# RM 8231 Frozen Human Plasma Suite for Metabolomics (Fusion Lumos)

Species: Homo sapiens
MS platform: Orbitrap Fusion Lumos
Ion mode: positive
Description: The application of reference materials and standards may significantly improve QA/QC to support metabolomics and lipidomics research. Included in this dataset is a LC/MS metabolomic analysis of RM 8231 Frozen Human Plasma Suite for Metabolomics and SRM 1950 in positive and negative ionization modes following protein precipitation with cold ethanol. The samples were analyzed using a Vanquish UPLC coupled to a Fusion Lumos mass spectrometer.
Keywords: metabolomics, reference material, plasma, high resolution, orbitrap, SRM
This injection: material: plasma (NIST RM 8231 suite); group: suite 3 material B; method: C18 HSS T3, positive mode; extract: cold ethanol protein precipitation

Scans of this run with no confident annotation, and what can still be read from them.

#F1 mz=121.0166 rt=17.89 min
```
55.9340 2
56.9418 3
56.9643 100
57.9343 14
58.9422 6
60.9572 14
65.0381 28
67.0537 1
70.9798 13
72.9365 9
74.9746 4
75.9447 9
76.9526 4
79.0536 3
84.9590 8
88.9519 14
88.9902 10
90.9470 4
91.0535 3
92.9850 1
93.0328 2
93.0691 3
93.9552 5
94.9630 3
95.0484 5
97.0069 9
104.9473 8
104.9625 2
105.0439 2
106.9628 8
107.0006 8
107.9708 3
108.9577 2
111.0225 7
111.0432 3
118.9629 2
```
Probably not a sample metabolite as such: calcium adduct ion, CaC2H9O3+.

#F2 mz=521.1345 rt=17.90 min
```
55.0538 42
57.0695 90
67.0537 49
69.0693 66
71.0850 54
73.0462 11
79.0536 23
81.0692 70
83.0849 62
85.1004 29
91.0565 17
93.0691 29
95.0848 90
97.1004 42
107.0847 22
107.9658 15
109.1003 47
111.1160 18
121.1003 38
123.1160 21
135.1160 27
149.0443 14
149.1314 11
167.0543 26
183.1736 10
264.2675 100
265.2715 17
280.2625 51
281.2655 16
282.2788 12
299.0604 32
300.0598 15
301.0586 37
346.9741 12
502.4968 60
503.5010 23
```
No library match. No formula scored well. Fragments with one fitting formula: 149.1314 C11H17+, 149.0443 C6H5N4O+, 135.1160 C10H15+, 123.1160 C9H15+, 121.1003 C9H13+, 111.1160 C8H15+, 109.1003 C8H13+, 107.0847 C8H11+, 97.1004 C7H13+, 95.0848 C7H11+, 93.0691 C7H9+, 85.1004 C6H13+, 83.0849 C6H11+, 81.0692 C6H9+, 79.0536 C6H7+, 71.0850 C5H11+, 69.0693 C5H9+, 67.0537 C5H7+, 57.0695 C4H9+, 55.0538 C4H7+.

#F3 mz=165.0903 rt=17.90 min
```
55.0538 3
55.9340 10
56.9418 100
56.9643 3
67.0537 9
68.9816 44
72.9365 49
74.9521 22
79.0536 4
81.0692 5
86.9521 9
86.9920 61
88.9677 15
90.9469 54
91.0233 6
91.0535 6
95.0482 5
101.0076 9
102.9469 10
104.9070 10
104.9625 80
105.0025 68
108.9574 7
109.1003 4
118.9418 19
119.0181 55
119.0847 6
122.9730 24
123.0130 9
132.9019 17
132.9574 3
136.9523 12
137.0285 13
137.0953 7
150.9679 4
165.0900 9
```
Best ion formula, uncertain: C10H13O2+. Much of the strong signal is not assigned to this ion.

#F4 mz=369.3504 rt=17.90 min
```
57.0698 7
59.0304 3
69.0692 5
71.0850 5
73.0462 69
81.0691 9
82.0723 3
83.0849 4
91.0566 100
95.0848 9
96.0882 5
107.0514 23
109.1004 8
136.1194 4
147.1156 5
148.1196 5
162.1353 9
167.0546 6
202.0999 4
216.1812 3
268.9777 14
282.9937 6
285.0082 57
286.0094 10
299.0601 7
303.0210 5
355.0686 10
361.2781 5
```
Likely siloxane background ion.

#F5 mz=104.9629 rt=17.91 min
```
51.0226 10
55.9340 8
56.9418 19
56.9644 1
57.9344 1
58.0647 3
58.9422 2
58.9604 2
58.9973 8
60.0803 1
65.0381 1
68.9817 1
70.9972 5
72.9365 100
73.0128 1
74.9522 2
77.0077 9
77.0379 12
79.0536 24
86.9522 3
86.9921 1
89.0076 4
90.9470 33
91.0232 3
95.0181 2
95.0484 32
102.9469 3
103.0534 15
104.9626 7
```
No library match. No formula scored well. Losses from the precursor: CH4O to 72.9365.

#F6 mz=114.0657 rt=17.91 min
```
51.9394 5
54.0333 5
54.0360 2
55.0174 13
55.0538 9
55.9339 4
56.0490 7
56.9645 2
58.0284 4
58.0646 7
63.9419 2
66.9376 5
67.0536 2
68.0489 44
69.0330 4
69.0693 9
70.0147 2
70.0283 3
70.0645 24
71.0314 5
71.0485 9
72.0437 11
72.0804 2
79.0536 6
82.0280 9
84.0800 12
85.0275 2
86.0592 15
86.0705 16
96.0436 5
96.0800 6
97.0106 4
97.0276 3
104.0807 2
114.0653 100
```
Likely formula C4H7N3O ([M+H]+, ion C4H8N3O+).

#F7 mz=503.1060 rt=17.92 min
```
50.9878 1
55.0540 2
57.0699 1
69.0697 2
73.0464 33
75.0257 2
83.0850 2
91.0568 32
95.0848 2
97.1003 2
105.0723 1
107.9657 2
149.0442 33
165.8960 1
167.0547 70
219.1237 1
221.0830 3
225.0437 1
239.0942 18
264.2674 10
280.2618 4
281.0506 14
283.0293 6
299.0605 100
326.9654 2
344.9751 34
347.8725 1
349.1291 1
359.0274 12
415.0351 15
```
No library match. No formula scored well. Fragments with one fitting formula: 167.0547 C6H7N4O2+, 149.0442 C6H5N4O+.

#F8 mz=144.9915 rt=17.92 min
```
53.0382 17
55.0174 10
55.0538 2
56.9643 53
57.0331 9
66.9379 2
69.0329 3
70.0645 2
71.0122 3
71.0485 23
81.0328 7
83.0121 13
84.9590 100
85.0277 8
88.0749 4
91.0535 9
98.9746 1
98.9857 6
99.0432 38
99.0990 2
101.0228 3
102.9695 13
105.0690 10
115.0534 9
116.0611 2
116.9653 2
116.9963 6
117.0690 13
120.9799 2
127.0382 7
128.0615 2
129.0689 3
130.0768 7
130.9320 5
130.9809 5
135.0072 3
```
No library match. No formula scored well. Fragments with one fitting formula: 83.0121 C4H3O2+.
